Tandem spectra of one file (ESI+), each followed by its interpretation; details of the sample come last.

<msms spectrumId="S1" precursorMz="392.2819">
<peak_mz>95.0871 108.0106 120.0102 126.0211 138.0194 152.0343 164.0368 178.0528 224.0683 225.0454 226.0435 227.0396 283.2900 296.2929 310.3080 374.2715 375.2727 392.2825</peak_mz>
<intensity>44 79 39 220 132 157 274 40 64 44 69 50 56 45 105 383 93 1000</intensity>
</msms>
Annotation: Likely formula C20H41NO4S ([M+H]+, ion C20H42NO4S+). Estimated probability 0.76. Eluted at 7.5 min.
Annotated peaks: 392.2825 = C20H42NO4S+ precursor; 374.2715 = C20H40NO3S+; 310.3080 = C20H40NO+; 296.2929 = C19H38NO+; 178.0528 = C6H12NO3S+; 164.0368 = C5H10NO3S+; 126.0211 = C2H8NO3S+; 120.0102 = C3H6NO2S+; 108.0106 = C2H6NO2S+
Structure candidates for C20H41NO4S [M+H]+, most likely first: CCCCCCCCCCCCCCCCC(=O)CNCCS(=O)(=O)O (in silico): 0.21; other: 0.79

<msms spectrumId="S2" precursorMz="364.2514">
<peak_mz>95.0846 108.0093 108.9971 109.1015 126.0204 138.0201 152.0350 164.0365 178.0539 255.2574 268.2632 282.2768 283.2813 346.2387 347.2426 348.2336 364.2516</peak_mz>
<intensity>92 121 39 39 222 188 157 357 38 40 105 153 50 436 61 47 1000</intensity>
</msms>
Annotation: Likely formula C18H37NO4S ([M+H]+, ion C18H38NO4S+). Class: Organic sulfonic acids and derivatives. Estimated probability 0.88. Eluted at 6.9 min.
Annotated peaks: 364.2516 = C18H38NO4S+ precursor; 346.2387 = C18H36NO3S+; 282.2768 = C18H36NO+; 268.2632 = C17H34NO+; 164.0365 = C5H10NO3S+; 138.0201 = C3H8NO3S+; 126.0204 = C2H8NO3S+; 109.1015 = C8H13+; 108.0093 = C2H6NO2S+; 95.0846 = C7H11+
Structure candidates for C18H37NO4S [M+H]+, most likely first: CCCCCCCCCCCCCCC(=O)CNCCS(=O)(=O)O (in silico): 0.21; other: 0.79

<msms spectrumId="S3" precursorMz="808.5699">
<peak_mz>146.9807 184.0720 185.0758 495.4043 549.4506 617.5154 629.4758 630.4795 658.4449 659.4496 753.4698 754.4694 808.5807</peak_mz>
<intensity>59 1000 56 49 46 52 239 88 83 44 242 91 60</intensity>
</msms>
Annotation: Likely formula C42H82NO11P ([M+H]+, ion C42H83NO11P+). Class: Glycerophospholipids. Estimated probability 0.72. Eluted at 9.1 min.
Annotated peaks: 659.4496 = C32H68O11P+; 617.5154 = C39H69O5+; 549.4506 = C34H61O5+; 495.4043 = C30H55O5+
Structure candidates, most likely first: CCCCCCCCCCCCCCCC(=O)OCC(COP(=O)([O-])OCC[N+](C)(C)C)OC(=O)CCCCCCCC1OOC(CCCCCCCC)O1 as [M+H]+: 0.45; CCCCCCCCCCCCCCCC(=O)OCC(COP(=O)(O)OCC[N+](C)(C)C)OC(=O)CCCCCCCC1OOOC1CCCCCCCC as [M]+: 0.03; other: 0.52

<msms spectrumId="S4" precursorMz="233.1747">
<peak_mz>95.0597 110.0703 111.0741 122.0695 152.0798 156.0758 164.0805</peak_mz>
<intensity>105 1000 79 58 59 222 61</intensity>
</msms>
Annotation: Tentative formulas, best first: C13H21N4+ 0.15. Eluted at 6.1 min.

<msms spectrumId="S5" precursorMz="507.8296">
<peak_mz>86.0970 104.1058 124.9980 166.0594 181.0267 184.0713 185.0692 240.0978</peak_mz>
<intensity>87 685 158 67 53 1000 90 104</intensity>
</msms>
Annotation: Low-mass fragments fit 104.1058 C5H14NO+, 86.0970 C5H12N+. Possible markers: 104.1058 (choline). Eluted at 7.4 min.

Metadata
Source given for the study: food metagenome
MS platform: maXis
Study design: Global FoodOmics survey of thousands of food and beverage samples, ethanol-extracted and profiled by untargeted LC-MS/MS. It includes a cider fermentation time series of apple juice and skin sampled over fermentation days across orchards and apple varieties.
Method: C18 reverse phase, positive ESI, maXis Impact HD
Extract: ethanol-water
Material: food
Project: GFOP - Food - Plate1-26;28
